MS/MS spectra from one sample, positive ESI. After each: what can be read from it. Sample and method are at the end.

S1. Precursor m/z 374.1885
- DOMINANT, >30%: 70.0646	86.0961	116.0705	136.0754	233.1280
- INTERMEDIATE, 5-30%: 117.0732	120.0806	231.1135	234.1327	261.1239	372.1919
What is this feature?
Low-mass fragments fit 120.0806 C8H10N+, 116.0705 C5H10NO2+, 86.0961 C5H12N+, 70.0646 C4H8N+. Possible markers: 120.0806 (phenylalanine immonium), 86.0961 (leucine or isoleucine immonium), 70.0646 (proline immonium). Candidate ion formulas, none certain: C20H28N3O2S+ (score 0.44, explains 86%). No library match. RT 386 s.

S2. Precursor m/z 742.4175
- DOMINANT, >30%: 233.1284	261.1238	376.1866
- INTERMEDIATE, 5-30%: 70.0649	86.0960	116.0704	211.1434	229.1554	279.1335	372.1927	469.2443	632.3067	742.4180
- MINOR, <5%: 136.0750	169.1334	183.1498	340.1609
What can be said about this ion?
Low-mass fragments fit 116.0704 C5H10NO2+, 86.0960 C5H12N+, 70.0649 C4H8N+. Possible markers: 86.0960 (leucine or isoleucine immonium), 70.0649 (proline immonium). No formula scored well. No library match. RT 391 s.

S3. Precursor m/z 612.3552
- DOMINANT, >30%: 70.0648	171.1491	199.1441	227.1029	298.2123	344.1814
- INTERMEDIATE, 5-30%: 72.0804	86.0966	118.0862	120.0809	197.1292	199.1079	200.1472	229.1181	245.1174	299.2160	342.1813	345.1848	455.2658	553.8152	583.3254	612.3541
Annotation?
Low-mass fragments fit 120.0809 C8H10N+, 118.0862 C5H12NO2+, 86.0966 C5H12N+, 72.0804 C4H10N+, 70.0648 C4H8N+. Possible markers: 70.0648 (proline immonium). No formula scored well. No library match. RT 392 s.

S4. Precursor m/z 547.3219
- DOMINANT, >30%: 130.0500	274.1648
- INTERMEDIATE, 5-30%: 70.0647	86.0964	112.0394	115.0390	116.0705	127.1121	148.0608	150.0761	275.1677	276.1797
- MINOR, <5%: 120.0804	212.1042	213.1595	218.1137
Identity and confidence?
Ion formula probably C26H47N2O10+. RT 393 s.
Annotated peaks: 276.1797 C13H26NO5+ | 274.1648 C13H24NO5+ | 150.0761 C5H12NO4+ | 148.0608 C5H10NO4+ | 130.0500 C5H8NO3+ | 127.1121 C8H15O+ | 116.0705 C5H10NO2+ | 115.0390 C5H7O3+ | 112.0394 C5H6NO2+ | 86.0964 C5H12N+ | 70.0647 C4H8N+

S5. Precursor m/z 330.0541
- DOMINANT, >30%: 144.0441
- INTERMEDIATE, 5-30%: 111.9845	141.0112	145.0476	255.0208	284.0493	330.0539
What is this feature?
[M+H]+ of C15H11N3O4S, probably Indolokine A3, O=C(O)CNC(=O)c1csc(C(=O)c2c[nH]c3ccccc23)n1. Class: Carboxylic acids and derivatives. RT 395 s.
Annotated peaks: 330.0539 C15H12N3O4S+ precursor | 284.0493 C14H10N3O2S+ (loss of CH2O2) | 255.0208 C13H7N2O2S+ (piece *C(=O)c1csc(C(=O)c2c[nH]c3ccccc23)n1) | 144.0441 C9H6NO+ (piece *C(=O)c1c[nH]c2ccccc12) | 141.0112 C5H5N2OS+ (loss of C10H7NO3) | 111.9845 C4H2NOS+
Ranked candidates for C15H11N3O4S [M+H]+: Indolokine A3, O=C(O)CNC(=O)c1csc(C(=O)c2c[nH]c3ccccc23)n1: 79% | not listed: 21%

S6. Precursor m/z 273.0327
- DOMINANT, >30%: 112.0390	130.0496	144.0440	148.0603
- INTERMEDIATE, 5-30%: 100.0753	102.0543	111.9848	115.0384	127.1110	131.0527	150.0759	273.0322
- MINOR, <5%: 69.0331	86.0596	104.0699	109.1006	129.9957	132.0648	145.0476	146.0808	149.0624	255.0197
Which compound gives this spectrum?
Ion formula probably C13H9N2O3S+. RT 396 s.

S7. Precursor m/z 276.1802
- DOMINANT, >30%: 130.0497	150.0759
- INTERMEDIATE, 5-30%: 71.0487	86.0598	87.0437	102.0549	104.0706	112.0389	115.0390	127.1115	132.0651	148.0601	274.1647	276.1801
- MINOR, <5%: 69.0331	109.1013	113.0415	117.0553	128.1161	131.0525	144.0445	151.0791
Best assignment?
Ion formula probably C13H26NO5+. RT 397 s.
Annotated peaks: 276.1801 C13H26NO5+ precursor | 150.0759 C5H12NO4+ (loss of C8H14O) | 148.0601 C5H10NO4+ (loss of C8H16O) | 132.0651 C5H10NO3+ (loss of C8H16O2) | 130.0497 C5H8NO3+ (loss of C8H18O2) | 127.1115 C8H15O+ (loss of C5H11NO4) | 115.0390 C5H7O3+ (loss of C8H19NO2) | 112.0389 C5H6NO2+ (loss of C8H20O3) | 109.1013 C8H13+ (loss of C5H13NO5) | 104.0706 C4H10NO2+ (loss of C9H16O3) | 102.0549 C4H8NO2+ (loss of C9H18O3) | 87.0437 C4H7O2+ (loss of C9H19NO3) | 86.0598 C4H8NO+ (loss of C9H18O4) | 71.0487 C4H7O+

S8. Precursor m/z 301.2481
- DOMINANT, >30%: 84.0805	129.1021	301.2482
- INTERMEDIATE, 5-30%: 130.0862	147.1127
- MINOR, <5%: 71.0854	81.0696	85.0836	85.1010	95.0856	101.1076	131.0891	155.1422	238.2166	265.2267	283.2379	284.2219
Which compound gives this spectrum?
[M+H]+ of C16H32N2O3; best candidate, uncertain: Lys-C10:0, CCCCCCCCCC(=O)NC(CCCCN)C(=O)O. Class: Carboxylic acids and derivatives. RT 397 s.
Annotated peaks: 301.2482 C16H33N2O3+ precursor | 284.2219 C16H30NO3+ (loss of NH3) | 283.2379 C16H31N2O2+ (loss of H2O) | 238.2166 C15H28NO+ (loss of CH5NO2) | 147.1127 C6H15N2O2+ (loss of C10H18O) | 130.0862 C6H12NO2+ (loss of C10H21NO) | 129.1021 C6H13N2O+ (loss of C10H20O2) | 95.0856 C7H11+ | 85.1010 C6H13+ | 84.0805 C5H10N+
Ranked candidates for C16H32N2O3 [M+H]+: Lys-C10:0, CCCCCCCCCC(=O)NC(CCCCN)C(=O)O: 66% | not listed: 34%

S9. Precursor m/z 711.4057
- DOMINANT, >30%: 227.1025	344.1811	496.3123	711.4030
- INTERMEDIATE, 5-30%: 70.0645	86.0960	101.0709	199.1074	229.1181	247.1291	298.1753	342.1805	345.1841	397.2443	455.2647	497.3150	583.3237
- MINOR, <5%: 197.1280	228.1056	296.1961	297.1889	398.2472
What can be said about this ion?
Low-mass fragments fit 101.0709 C4H9N2O+, 86.0960 C5H12N+, 70.0645 C4H8N+. No formula scored well. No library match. RT 401 s.

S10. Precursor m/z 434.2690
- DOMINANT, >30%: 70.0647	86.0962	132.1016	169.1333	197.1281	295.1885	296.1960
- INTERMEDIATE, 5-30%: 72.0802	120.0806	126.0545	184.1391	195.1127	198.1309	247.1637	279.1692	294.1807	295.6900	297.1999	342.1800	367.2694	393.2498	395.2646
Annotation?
Low-mass fragments fit 120.0806 C8H10N+, 86.0962 C5H12N+, 72.0802 C4H10N+, 70.0647 C4H8N+. Possible markers: 120.0806 (phenylalanine immonium), 86.0962 (leucine or isoleucine immonium), 70.0647 (proline immonium). No formula scored well. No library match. RT 404 s.

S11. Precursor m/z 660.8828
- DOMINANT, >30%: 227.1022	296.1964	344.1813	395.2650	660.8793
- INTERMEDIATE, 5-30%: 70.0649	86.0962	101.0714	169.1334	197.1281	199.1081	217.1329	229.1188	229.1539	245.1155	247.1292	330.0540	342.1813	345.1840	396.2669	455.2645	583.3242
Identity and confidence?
Low-mass fragments fit 101.0714 C4H9N2O+, 86.0962 C5H12N+, 70.0649 C4H8N+. Possible markers: 86.0962 (leucine or isoleucine immonium), 70.0649 (proline immonium). No formula scored well. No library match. RT 405 s.

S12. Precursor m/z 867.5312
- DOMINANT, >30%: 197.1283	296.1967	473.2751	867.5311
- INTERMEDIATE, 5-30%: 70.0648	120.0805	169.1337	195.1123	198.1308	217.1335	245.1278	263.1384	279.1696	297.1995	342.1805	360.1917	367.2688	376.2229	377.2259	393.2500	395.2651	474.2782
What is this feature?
Ion formula probably C45H71N8O9+. RT 407 s.
Annotated peaks: 867.5311 C45H71N8O9+ precursor | 342.1805 C19H24N3O3+ | 296.1967 C15H26N3O3+ | 279.1696 C15H23N2O3+ | 263.1384 C14H19N2O3+ | 245.1278 C14H17N2O2+ | 217.1335 C13H17N2O+ | 197.1283 C10H17N2O2+ | 195.1123 C10H15N2O2+ | 169.1337 C9H17N2O+ | 120.0805 C8H10N+ | 70.0648 C4H8N+

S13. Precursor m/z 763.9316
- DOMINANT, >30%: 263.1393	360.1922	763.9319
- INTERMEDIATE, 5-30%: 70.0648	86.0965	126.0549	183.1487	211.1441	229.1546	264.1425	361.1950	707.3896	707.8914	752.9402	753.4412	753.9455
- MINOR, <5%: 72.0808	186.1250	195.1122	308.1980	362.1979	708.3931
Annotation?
Low-mass fragments fit 86.0965 C5H12N+, 70.0648 C4H8N+. Possible markers: 70.0648 (proline immonium). No formula scored well. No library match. RT 407 s.

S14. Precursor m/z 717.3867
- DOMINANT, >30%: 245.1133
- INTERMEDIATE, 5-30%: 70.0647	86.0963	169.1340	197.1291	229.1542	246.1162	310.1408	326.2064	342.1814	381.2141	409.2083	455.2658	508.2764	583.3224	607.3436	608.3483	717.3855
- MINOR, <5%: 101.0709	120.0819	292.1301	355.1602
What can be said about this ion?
Low-mass fragments fit 169.1340 C9H17N2O+, 86.0963 C5H12N+, 70.0647 C4H8N+. Possible markers: 70.0647 (proline immonium). No formula scored well. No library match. RT 409 s.

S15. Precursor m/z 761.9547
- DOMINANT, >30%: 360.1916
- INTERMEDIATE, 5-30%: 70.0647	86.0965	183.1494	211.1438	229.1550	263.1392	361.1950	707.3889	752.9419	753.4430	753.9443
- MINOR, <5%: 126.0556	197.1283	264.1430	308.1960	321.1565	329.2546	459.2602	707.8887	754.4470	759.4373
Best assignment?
Low-mass fragments fit 86.0965 C5H12N+, 70.0647 C4H8N+. No formula scored well. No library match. RT 410 s.

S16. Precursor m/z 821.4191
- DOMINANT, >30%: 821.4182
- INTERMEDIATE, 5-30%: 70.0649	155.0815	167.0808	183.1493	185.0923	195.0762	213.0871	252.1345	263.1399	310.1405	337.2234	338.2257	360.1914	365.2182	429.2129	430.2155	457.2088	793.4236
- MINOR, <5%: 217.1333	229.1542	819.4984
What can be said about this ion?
C41H57N8O10+; most likely C41H56N8O10 as [M+H]+. No structure assigned. Class: Carboxylic acids and derivatives. RT 414 s.
Annotated peaks: 821.4182 C41H57N8O10+ precursor | 793.4236 C40H57N8O9+ (loss of CO) | 263.1399 C14H19N2O3+ | 252.1345 C12H18N3O3+ | 229.1542 C11H21N2O3+ | 217.1333 C13H17N2O+ | 195.0762 C9H11N2O3+ | 185.0923 C8H13N2O3+ | 183.1493 C10H19N2O+ | 167.0808 C8H11N2O2+ | 155.0815 C7H11N2O2+ | 70.0649 C4H8N+

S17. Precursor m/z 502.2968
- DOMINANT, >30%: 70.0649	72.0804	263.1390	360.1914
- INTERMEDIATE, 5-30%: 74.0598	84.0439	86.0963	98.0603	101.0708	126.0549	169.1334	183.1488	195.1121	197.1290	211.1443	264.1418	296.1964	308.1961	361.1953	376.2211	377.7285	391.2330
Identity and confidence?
Low-mass fragments fit 101.0708 C4H9N2O+, 98.0603 C5H8NO+, 86.0963 C5H12N+, 84.0439 C4H6NO+, 74.0598 C3H8NO+, 72.0804 C4H10N+, 70.0649 C4H8N+. Possible markers: 86.0963 (leucine or isoleucine immonium), 70.0649 (proline immonium). No formula scored well. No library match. RT 415 s.

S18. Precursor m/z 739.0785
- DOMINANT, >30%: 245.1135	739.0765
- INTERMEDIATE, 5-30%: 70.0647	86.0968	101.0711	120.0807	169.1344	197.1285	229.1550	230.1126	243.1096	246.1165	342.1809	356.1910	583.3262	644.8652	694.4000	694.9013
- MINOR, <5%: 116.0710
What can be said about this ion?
Low-mass fragments fit 169.1344 C9H17N2O+, 120.0807 C8H10N+, 101.0711 C4H9N2O+, 86.0968 C5H12N+, 70.0647 C4H8N+. Possible markers: 70.0647 (proline immonium). No formula scored well. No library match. RT 416 s.

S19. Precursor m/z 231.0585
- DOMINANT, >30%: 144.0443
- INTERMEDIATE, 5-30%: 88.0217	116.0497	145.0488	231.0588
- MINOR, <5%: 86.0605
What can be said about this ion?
[M+H]+ of C12H10N2OS; best candidate, uncertain: 3-(4,5-dihydro-1,3-thiazole-2-carbonyl)-1H-indole, O=C(C1=NCCS1)c1c[nH]c2ccccc12. Class: Indoles and derivatives. RT 420 s.
Annotated peaks: 231.0588 C12H11N2OS+ precursor | 144.0443 C9H6NO+ (loss of C3H5NS) | 116.0497 C8H6N+ (loss of C4H5NOS) | 88.0217 C3H6NS+ (loss of C9H5NO)
Ranked candidates for C12H10N2OS [M+H]+: 3-(4,5-dihydro-1,3-thiazole-2-carbonyl)-1H-indole, O=C(C1=NCCS1)c1c[nH]c2ccccc12: 56% | not listed: 44%

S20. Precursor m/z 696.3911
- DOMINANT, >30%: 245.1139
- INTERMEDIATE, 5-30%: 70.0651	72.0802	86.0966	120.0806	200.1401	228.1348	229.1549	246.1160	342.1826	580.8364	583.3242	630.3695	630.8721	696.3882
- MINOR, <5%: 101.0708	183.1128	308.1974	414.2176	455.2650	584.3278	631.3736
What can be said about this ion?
Ion formula probably C32H54N7O10+. A better scan would help confirm this. RT 420 s.
Annotated peaks: 696.3882 C32H54N7O10+ precursor | 630.3695 C29H52N5O10+ (loss of C3H2N2) | 414.2176 C14H32N5O9+ | 229.1549 C11H21N2O3+ | 228.1348 C10H18N3O3+ | 200.1401 C9H18N3O2+ | 120.0806 C8H10N+ | 101.0708 C4H9N2O+ | 86.0966 C5H12N+ | 72.0802 C4H10N+ | 70.0651 C4H8N+

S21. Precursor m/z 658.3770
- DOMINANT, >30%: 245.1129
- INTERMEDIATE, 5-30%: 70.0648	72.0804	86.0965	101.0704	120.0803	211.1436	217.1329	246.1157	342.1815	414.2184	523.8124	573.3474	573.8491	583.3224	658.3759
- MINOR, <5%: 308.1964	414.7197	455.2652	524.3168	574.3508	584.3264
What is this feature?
Low-mass fragments fit 120.0803 C8H10N+, 101.0704 C4H9N2O+, 86.0965 C5H12N+, 72.0804 C4H10N+, 70.0648 C4H8N+. Possible markers: 70.0648 (proline immonium). No formula scored well. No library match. RT 434 s.

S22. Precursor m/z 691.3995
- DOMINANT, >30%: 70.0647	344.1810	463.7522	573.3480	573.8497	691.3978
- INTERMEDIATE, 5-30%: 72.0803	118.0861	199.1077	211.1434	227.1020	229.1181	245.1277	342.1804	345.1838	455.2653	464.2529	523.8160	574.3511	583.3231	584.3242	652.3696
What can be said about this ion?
Low-mass fragments fit 118.0861 C5H12NO2+, 72.0803 C4H10N+, 70.0647 C4H8N+. Possible markers: 70.0647 (proline immonium). No formula scored well. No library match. RT 437 s.

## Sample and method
Species: Burkholderia
MS platform: impact
This injection: medium: LB; strain: Burkholderia cenocepacia K56-2; extract: solid-phase extraction; time: 48 h
Study: Burkholderia trimethoprim LB
